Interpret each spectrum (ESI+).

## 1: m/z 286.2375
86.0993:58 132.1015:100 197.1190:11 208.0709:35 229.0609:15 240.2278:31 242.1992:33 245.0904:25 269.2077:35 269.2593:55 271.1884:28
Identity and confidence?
C16H32NO3+; most likely C16H31NO3 as [M+H]+. No structure assigned. Elutes at 343 s.

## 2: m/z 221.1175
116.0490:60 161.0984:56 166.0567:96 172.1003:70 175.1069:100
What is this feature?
Tentative composition C13H17O3+. A better scan would help confirm this. Much of the strong signal is not assigned to this ion. Elutes at 343 s.

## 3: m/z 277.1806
92.8880:3 137.0562:10 149.0270:6 151.1011:4 151.1139:3 165.0553:22[C9H9O3+] 166.0633:4 179.0704:3[C10H11O3+ loss of C7H14] 179.1113:3 193.0823:3 193.1226:17[C12H17O2+ loss of C5H8O] 195.9890:5 203.1065:5[C13H15O2+ loss of C4H10O] 219.1096:3 221.0795:3 221.1169:65[C13H17O3+ loss of C4H8] 222.1175:13 232.1742:2 248.8959:3 250.1821:4 259.0483:2 277.1799:100[C17H25O3+ (precursor)]
What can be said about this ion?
Tentative composition C17H25O3+. A better scan would help confirm this. Confidence 0.81. Elutes at 344 s.

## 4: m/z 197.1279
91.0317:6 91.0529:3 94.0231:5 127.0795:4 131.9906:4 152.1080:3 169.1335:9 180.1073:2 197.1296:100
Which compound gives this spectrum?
Tentative composition C10H17N2O2+. Elutes at 352 s.

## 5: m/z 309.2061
115.0385:35[C5H7O3+] 116.0397:8 132.1030:10 161.0980:21 175.1135:16[C12H15O+] 179.1145:18 193.1164:14 203.1116:16 219.1504:16 220.8787:15 221.1157:98[C13H17O3+ loss of C5H12O] 222.1221:25 239.1453:6[C17H19O+ loss of CH10O3] 249.1869:13[C16H25O2+ loss of C2H4O2] 253.1133:19 253.1638:14 254.1198:11 254.1510:16 260.1784:18 277.1847:38 278.1748:15 307.1867:22 309.2038:100[C18H29O4+ (precursor)]
Identity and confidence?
Tentative composition C18H29O4+. A better scan would help confirm this. Confidence 0.77. Elutes at 356 s.

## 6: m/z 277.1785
97.0912:4 161.0976:31[C11H13O+] 165.0320:9 175.1100:12[C12H15O+] 176.0944:13 179.1019:9 181.0590:13 191.0779:9 203.1033:39 204.1125:10 219.1384:10[C14H19O2+ loss of C3H6O] 221.1160:100[C13H17O3+ loss of C4H8] 222.1227:64 231.1715:12[C16H23O+ loss of CH2O2] 233.1313:9 239.1319:13 244.1336:6 259.0898:13
Best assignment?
Tentative composition C17H25O3+. Confidence 0.61. Elutes at 359 s.

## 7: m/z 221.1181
119.0487:6[C8H7O+] 137.0666:6 161.0945:19[C11H13O+ loss of C2H4O2] 165.0349:6 165.0509:8 165.0869:8 166.0527:12 172.1189:13 175.1188:8 179.1058:41[C11H15O2+ loss of C2H2O] 182.0151:6 190.9760:9 203.1048:22[C13H15O2+ loss of H2O] 221.1177:100[C13H17O3+ (precursor)]
Best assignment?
C13H17O3+; most likely C13H16O3 as [M+H]+. No structure assigned. A better scan would help confirm this. Confidence 0.71. Elutes at 360 s.

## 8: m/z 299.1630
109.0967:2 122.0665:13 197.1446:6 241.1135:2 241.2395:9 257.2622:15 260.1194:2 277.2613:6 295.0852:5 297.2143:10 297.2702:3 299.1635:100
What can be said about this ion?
Tentative composition C17H24NaO3+. This ion alone may not settle the call. Elutes at 366 s.

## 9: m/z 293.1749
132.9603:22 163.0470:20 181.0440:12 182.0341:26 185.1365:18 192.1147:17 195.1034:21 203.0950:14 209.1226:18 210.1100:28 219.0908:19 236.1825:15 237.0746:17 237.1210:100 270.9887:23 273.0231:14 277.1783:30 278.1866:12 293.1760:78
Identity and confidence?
Tentative composition C17H25O4+. A better scan would help confirm this. Much of the strong signal is not assigned to this ion. Elutes at 367 s.

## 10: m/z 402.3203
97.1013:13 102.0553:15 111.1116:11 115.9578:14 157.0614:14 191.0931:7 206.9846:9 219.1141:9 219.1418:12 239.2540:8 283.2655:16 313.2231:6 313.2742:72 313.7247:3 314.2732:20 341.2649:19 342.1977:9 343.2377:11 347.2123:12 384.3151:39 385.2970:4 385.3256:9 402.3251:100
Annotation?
Tentative composition C22H44NO5+. Elutes at 373 s.

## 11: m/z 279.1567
118.0639:20 145.9778:6 149.0217:100[C8H5O3+] 167.0310:15 205.0887:32 234.1394:14 245.2195:14 250.8913:14
Best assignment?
C16H23O4+; most likely C16H22O4 as [M+H]+. No structure assigned. A better scan would help confirm this. Confidence 0.92. Elutes at 380 s.
Ranked candidates for C16H22O4 [M+H]+: Dibutyl phthalate, CCCCOC(=O)c1ccccc1C(=O)OCCCC: 30% | Diisobutyl phthalate, CC(C)COC(=O)c1ccccc1C(=O)OCC(C)C: 11% | Dibutyl terephthalate, CCCCOC(=O)c1ccc(C(=O)OCCCC)cc1: 3% | something else: 56%

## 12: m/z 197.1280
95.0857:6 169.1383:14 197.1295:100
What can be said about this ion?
Tentative composition C10H17N2O2+. A better scan would help confirm this. Elutes at 405 s.

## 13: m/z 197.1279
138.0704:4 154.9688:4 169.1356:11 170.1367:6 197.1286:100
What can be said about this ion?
The ion is C10H17N2O2+. A better scan would help confirm this. Elutes at 407 s.

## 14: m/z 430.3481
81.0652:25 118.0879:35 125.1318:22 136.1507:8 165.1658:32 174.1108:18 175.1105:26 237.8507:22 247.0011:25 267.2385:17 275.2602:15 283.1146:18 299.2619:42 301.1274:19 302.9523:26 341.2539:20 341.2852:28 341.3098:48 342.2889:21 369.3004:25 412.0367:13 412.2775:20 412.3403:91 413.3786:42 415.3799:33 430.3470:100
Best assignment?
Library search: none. No formula scored well. Precursor loses H2O to 412.3403. By mass alone: 125.1318 C9H17+, 118.0879 C5H12NO2+. Elutes at 409 s.

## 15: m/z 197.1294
86.1025:4 110.1069:3 138.8832:2 169.1331:12[C9H17N2O+ loss of CO] 170.1183:3[C9H16NO2+ loss of HCN] 179.1010:2 197.1286:100[C10H17N2O2+ (precursor)]
Identity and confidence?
C10H17N2O2+; most likely C10H16N2O2 as [M+H]+. No structure assigned. A better scan would help confirm this. Confidence 0.83. Elutes at 410 s.

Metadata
Sample origin: Staphylococcus epidermidis
Acquired on: maXis
Study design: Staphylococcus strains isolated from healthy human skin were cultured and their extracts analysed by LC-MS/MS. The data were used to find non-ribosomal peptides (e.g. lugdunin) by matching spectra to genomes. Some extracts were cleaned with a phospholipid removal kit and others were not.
Run details: setting: healthy human skin isolate; material: bacterial culture supernatant extract; medium: Tryptic Soy Broth; extract: methanol
Data set: Staphylococcus healthy skin isolates
